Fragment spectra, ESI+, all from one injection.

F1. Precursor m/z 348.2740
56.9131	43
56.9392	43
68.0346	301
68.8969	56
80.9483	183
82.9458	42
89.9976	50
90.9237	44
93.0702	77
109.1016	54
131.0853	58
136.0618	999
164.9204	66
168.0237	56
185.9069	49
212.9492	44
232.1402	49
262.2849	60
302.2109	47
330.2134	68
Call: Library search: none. No formula scored well. Fragments with one fitting formula: 136.0618 C5H6N5+, 109.1016 C8H13+, 93.0702 C7H9+. Often a marker: 136.0618 (protonated adenine); isomers are possible. Eluted at 8.6 min.

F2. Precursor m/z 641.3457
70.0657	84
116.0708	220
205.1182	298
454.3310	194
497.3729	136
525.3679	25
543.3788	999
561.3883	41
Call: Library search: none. No formula scored well. Fragments with one fitting formula: 116.0708 C5H10NO2+, 70.0657 C4H8N+. Eluted at 8.8 min.

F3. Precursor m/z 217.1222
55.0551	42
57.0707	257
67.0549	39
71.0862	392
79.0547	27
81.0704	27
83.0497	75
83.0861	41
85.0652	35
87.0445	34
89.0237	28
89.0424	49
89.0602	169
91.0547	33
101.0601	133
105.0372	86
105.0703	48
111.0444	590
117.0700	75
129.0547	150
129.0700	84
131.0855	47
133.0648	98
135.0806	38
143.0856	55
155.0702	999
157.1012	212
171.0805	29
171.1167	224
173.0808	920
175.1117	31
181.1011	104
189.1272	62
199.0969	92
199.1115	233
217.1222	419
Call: The ion is C14H17O2+. Eluted at 8.8 min.
Assigned peaks: 217.1222: C14H17O2+ precursor | 199.1115: C14H15O+ (loss of H2O) | 189.1272: C13H17O+ (loss of CO) | 181.1011: C14H13+ (loss of 2 H2O) | 171.1167: C13H15+ (loss of CH2O2) | 157.1012: C12H13+ (loss of C2H4O2) | 143.0856: C11H11+ (loss of C3H6O2) | 133.0648: C9H9O+ (loss of C5H8O) | 131.0855: C10H11+ (loss of C4H6O2) | 129.0700: C10H9+ (loss of C4H8O2) | 117.0700: C9H9+ | 111.0444: C6H7O2+ | 105.0703: C8H9+ | 101.0601: C5H9O2+ | 83.0861: C6H11+ | 83.0497: C5H7O+ | 71.0862: C5H11+ | 57.0707: C4H9+ | 55.0551: C4H7+

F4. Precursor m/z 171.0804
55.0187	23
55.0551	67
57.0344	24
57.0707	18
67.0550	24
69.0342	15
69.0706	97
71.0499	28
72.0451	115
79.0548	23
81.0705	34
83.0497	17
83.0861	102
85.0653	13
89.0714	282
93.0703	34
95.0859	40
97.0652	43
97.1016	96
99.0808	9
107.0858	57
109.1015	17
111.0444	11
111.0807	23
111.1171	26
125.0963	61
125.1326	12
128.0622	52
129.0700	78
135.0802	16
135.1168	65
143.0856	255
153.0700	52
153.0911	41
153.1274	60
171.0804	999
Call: Tentative composition C12H11O+. Eluted at 8.8 min.

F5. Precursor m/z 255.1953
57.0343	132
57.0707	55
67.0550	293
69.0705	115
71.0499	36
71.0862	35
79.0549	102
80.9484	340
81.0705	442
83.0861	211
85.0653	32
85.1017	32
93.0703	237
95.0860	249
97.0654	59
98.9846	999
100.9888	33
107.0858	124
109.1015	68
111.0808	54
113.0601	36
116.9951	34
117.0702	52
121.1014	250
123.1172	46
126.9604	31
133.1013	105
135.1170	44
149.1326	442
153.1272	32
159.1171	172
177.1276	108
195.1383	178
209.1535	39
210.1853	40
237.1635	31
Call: The ion is C15H27O3+. Eluted at 8.6 min.
Structure candidates for C15H26O3 [M+H]+, most likely first: 6-Acetoxydihydrotheaspirane, CC(=O)OC1(C)CCCC(C)(C)C12CCC(C)O2 (0.05) | oxacyclohexadecane-2,12-dione, O=C1CCCCCCCCCC(=O)OCCCC1 (0.05) | Oxacyclohexadecane-2,13-dione, O=C1CCCCCCCCCCC(=O)OCCC1 (0.04) | other (0.86)
Assigned peaks: 195.1383: C12H19O2+ (loss of C3H8O) | 177.1276: C12H17O+ (loss of C3H10O2) | 159.1171: C12H15+ (loss of C3H12O3) | 149.1326: C11H17+ | 135.1170: C10H15+ | 133.1013: C10H13+ | 123.1172: C9H15+ | 117.0702: C9H9+ | 111.0808: C7H11O+ | 109.1015: C8H13+ | 107.0858: C8H11+ | 97.0654: C6H9O+ | 95.0860: C7H11+ | 93.0703: C7H9+ | 83.0861: C6H11+ | 81.0705: C6H9+ | 79.0549: C6H7+ | 69.0705: C5H9+ | 67.0550: C5H7+ | 57.0707: C4H9+ | 57.0343: C3H5O+

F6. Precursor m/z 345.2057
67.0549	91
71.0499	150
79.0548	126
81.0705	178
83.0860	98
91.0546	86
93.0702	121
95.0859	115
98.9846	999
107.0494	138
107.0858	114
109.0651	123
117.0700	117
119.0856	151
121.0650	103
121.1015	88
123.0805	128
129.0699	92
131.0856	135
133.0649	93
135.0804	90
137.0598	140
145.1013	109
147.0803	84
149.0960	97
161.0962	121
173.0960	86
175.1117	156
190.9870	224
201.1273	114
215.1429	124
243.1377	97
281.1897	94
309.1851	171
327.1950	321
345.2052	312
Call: C21H29O4+; most likely C21H28O4 as [M+H]+. No structure assigned. Eluted at 8.9 min.
Structure candidates for C21H28O4 [M+H]+, most likely first: Formebolone, CC12C=C(C=O)C(=O)C=C1CCC1C2C(O)CC2(C)C1CCC2(C)O (0.19) | other (0.81)
Assigned peaks: 345.2052: C21H29O4+ precursor | 309.1851: C21H25O2+ (loss of 2 H2O) | 281.1897: C20H25O+ (loss of CH2O2 + H2O) | 243.1377: C16H19O2+ | 215.1429: C15H19O+ | 201.1273: C14H17O+ | 175.1117: C12H15O+ | 173.0960: C12H13O+ | 161.0962: C11H13O+ | 149.0960: C10H13O+ | 147.0803: C10H11O+ | 145.1013: C11H13+ | 137.0598: C8H9O2+ | 135.0804: C9H11O+ | 133.0649: C9H9O+ | 131.0856: C10H11+ | 129.0699: C10H9+ | 123.0805: C8H11O+ | 121.0650: C8H9O+ | 119.0856: C9H11+ | 117.0700: C9H9+ | 109.0651: C7H9O+ | 107.0858: C8H11+ | 107.0494: C7H7O+ | 95.0859: C7H11+ | 93.0702: C7H9+ | 91.0546: C7H7+ | 83.0860: C6H11+ | 81.0705: C6H9+ | 79.0548: C6H7+ | 71.0499: C4H7O+ | 67.0549: C5H7+

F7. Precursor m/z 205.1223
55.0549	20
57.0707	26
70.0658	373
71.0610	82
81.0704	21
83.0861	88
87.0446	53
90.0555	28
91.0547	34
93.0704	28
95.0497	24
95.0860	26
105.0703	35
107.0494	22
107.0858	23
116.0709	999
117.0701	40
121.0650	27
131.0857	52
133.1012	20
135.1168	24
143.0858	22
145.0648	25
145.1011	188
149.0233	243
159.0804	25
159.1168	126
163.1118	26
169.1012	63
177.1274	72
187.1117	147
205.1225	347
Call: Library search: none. No formula scored well. Precursor loses H2O to 187.1117, CH2O2 to 159.1168, C2H4O2 to 145.1011. Fragments with one fitting formula: 159.1168 C12H15+, 145.1011 C11H13+, 131.0857 C10H11+, 87.0446 C4H7O2+, 83.0861 C6H11+, 71.0610 C3H7N2+, 70.0658 C4H8N+. Often a marker: 70.0658 (proline immonium); isomers are possible. Eluted at 8.6 min.

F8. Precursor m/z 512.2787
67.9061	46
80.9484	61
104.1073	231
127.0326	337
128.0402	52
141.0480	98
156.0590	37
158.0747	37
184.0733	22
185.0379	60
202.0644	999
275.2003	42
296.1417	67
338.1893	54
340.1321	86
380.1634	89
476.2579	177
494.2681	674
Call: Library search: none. Tentative formulas, best first: C25H42N3O6S+ 0.46. Fragments with one fitting formula: 104.1073 C5H14NO+. Often a marker: 104.1073 (choline); isomers are possible. Eluted at 8.8 min.

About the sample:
Source given for the study: Bathymodiolus antarcticus|1684310
Instrument: Q Exactive
Preparation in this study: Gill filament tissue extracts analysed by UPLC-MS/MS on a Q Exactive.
Material: gill filament
Dataset: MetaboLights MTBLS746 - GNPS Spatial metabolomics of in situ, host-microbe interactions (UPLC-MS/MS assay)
Keywords: GNPS Metabolomics MetaboLights
